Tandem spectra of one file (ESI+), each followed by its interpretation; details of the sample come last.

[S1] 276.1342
{188.069: 999 (C11H10NO2+ loss of C3H8N2O); 146.059: 553 (C9H8NO+); 189.073: 248; 159.091: 175 (C10H11N2+); 118.063: 146 (C8H8N+); 130.065: 138 (C9H8N+); 144.080: 128 (C10H10N+); 170.059: 102 (C11H8NO+); 205.094: 95; 103.052: 79}
Annotation: [M+H]+ of C14H17N3O3; a weak lead is Alanyl-tryptophan, CC(N)C(=O)NC(Cc1c[nH]c2ccccc12)C(=O)O or something close to it. It comes off at 1.8 min.
Candidates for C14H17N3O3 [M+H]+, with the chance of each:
Alanyl-tryptophan, CC(N)C(=O)NC(Cc1c[nH]c2ccccc12)C(=O)O 67%
other 33%

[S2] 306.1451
{188.071: 999 (C11H10NO2+); 146.060: 301 (C9H8NO+); 189.075: 256; 144.079: 225 (C10H10N+); 159.087: 222; 130.066: 205 (C9H8N+); 132.082: 187 (C9H10N+); 120.080: 138 (C8H10N+); 129.097: 138; 205.096: 134 (C11H13N2O2+)}
Annotation: Best ion formula, uncertain: C15H20N3O4+. It comes off at 1.8 min.

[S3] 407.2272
{120.080: 999 (C8H10N+); 147.076: 741 (C5H11N2O3+); 130.049: 679 (C5H8NO3+); 294.143: 525 (C14H20N3O4+); 245.093: 362; 162.019: 333; 233.164: 324 (C14H21N2O+); 136.073: 220; 121.087: 164; 277.121: 162}
Annotation: Best ion formula, uncertain: C20H31N4O5+. It comes off at 2.0 min.
Candidates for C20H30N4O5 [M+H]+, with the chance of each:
Phe-Leu-Gln, CC(C)CC(NC(=O)C(N)Cc1ccccc1)C(=O)NC(CCC(N)=O)C(=O)O 20%
Leu-Phe-Gln, CC(C)CC(N)C(=O)NC(Cc1ccccc1)C(=O)NC(CCC(N)=O)C(=O)O 15%
Phe-Ile-Gln, CCC(C)C(NC(=O)C(N)Cc1ccccc1)C(=O)NC(CCC(N)=O)C(=O)O 10%
Ile-Phe-Gln, CCC(C)C(N)C(=O)NC(Cc1ccccc1)C(=O)NC(CCC(N)=O)C(=O)O 9%
other 46%

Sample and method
Species: Mus musculus
Mass spectrometer: maXis
Preparation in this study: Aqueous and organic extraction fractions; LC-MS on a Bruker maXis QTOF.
Extract: aqueous
Dataset: Mouse dataset
MassIVE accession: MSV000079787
